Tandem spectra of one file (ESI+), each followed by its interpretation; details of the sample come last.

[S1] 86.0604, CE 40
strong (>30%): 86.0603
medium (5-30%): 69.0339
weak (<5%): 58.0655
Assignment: Likely formula C4H7NO ([M+H]+, ion C4H8NO+). (p = 0.87). It comes off at 14.1 min.
Peak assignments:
58.0655 = C3H8N+ (loss of CO)
69.0339 = C4H5O+ (loss of NH3)
86.0603 = C4H8NO+ precursor

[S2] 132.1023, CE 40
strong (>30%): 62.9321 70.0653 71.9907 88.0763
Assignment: Likely formula C6H13NO2 ([M+H]+, ion C6H14NO2+). (p = 0.78). It comes off at 14.1 min.
Peak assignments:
70.0653 = C4H8N+ (loss of C2H6O2)
88.0763 = C4H10NO+ (loss of C2H4O)
Ranked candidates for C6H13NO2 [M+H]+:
4-(2-Hydroxyethyl)morpholine, OCCN1CCOCC1: 36%
something else: 64%

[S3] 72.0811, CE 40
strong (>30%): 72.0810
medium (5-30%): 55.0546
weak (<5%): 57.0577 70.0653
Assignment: Likely formula C4H9N ([M+H]+, ion C4H10N+). (p = 0.88). It comes off at 14.1 min.
Peak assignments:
55.0546 = C4H7+ (loss of NH3)
72.0810 = C4H10N+ precursor
Ranked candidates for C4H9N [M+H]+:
Pyrrolidine, C1CCNC1: 36%
N-methylprop-2-en-1-amine, C=CCNC: 4%
something else: 60%

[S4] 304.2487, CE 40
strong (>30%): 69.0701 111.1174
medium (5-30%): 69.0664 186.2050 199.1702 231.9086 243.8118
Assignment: Tentatively 2,2,4-Trimethyl-1,3-pentadienol diisobutyrate, CC(C)C(=O)OCC(C)(C)C(OC(=O)C(C)C)C(C)C (C16H30O4, [M+NH4]+). Likely class: Carboxylic acids and derivatives. (p = 0.65). It comes off at 14.1 min.
Peak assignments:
69.0701 = C5H9+
111.1174 = C8H15+ (loss of C8H19NO4)
199.1702 = C12H23O2+ (loss of C4H11NO2)
Ranked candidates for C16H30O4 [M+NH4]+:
2,2,4-Trimethyl-1,3-pentadienol diisobutyrate, CC(C)C(=O)OCC(C)(C)C(OC(=O)C(C)C)C(C)C: 65%
2,4,4-trimethylpentane-1,3-diyl bis(2-methylpropanoate), CC(C)C(=O)OCC(C)C(OC(=O)C(C)C)C(C)(C)C: 7%
[2-ethyl-3-(2-methylpropanoyloxy)hexyl] 2-methylpropanoate, CCCC(OC(=O)C(C)C)C(CC)COC(=O)C(C)C: 4%
something else: 24%

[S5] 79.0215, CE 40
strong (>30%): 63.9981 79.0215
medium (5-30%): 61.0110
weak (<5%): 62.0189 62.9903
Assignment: Likely Dimethyl sulfoxide, C[S+](C)[O-] or a close isomer (C2H6OS, [M+H]+). (p = 0.87). It comes off at 14.2 min.
Peak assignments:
61.0110 = C2H5S+ (loss of H2O)
62.9903 = CH3OS+ (loss of CH4)
79.0215 = C2H7OS+ precursor
Ranked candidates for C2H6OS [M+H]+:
Dimethyl sulfoxide, C[S+](C)[O-]: 45%
something else: 55%

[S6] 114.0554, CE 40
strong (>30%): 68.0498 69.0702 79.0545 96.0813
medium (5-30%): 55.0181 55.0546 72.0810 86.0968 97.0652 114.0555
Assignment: Likely formula C5H7NO2 ([M+H]+, ion C5H8NO2+). The spectrum may be mixed. It comes off at 14.2 min.

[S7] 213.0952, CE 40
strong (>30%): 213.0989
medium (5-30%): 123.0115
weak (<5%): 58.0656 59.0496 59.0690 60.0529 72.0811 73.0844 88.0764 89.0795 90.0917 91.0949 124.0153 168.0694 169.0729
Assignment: Low-mass fragments fit 90.0917 C4H12NO+, 88.0764 C4H10NO+, 59.0496 C3H7O+, 58.0656 C3H8N+. Formula: undetermined. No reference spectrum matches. The spectrum may be mixed. It comes off at 14.2 min.

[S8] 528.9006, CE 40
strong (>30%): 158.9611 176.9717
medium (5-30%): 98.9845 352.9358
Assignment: Reads as inorganic or metal-containing ion. (p = 0.80). It comes off at 14.2 min.

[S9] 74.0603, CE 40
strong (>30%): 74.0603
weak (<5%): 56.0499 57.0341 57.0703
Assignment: Likely formula C3H7NO ([M+H]+, ion C3H8NO+). (p = 0.90) The spectrum may be mixed. It comes off at 14.2 min.
Peak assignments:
56.0499 = C3H6N+ (loss of H2O)
57.0341 = C3H5O+ (loss of NH3)
74.0603 = C3H8NO+ precursor
Ranked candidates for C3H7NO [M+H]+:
Aminoacetone, CC(=O)CN: 32%
something else: 68%

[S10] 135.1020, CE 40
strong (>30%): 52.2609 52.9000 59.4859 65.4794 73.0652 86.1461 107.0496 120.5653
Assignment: Likely formula C6H14O3 ([M+H]+, ion C6H15O3+). Some main peaks are unassigned, so the spectrum may be mixed. It comes off at 14.2 min.

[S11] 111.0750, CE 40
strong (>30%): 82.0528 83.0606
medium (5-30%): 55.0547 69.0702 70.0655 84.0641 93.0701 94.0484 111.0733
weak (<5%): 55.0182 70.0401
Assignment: Likely formula C5H7N3 ([M+H]+, ion C5H8N3+). The selected precursor is its M+1 isotope peak. (p = 0.79) The spectrum may be mixed. It comes off at 14.2 min.

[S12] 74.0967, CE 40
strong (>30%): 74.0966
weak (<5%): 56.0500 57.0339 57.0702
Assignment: Best ion formula, uncertain: C4H12N+. It comes off at 14.5 min.

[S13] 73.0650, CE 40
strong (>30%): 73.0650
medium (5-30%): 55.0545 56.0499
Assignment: Likely formula C4H8O ([M+H]+, ion C4H9O+). It comes off at 14.5 min.

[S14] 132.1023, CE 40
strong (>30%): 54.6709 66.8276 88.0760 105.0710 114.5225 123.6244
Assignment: Best ion formula, uncertain: C6H14NO2+. This ion alone may not settle the call. Some main peaks are unassigned, so the spectrum may be mixed. It comes off at 14.5 min.

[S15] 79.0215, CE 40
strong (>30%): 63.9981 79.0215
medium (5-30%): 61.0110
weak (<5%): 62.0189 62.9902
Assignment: Likely Dimethyl sulfoxide, C[S+](C)[O-] or a close isomer (C2H6OS, [M+H]+). (p = 0.87). It comes off at 14.5 min.
Peak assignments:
61.0110 = C2H5S+ (loss of H2O)
79.0215 = C2H7OS+ precursor
Ranked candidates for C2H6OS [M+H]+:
Dimethyl sulfoxide, C[S+](C)[O-]: 45%
something else: 55%

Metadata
Acquired on: Thermo Q Exactive HF-X Orbitrap
Study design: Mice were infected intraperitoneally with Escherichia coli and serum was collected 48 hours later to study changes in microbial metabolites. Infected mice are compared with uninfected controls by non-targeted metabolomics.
Run type: pooled QC
Method: positive ion data-dependent MS/MS
Run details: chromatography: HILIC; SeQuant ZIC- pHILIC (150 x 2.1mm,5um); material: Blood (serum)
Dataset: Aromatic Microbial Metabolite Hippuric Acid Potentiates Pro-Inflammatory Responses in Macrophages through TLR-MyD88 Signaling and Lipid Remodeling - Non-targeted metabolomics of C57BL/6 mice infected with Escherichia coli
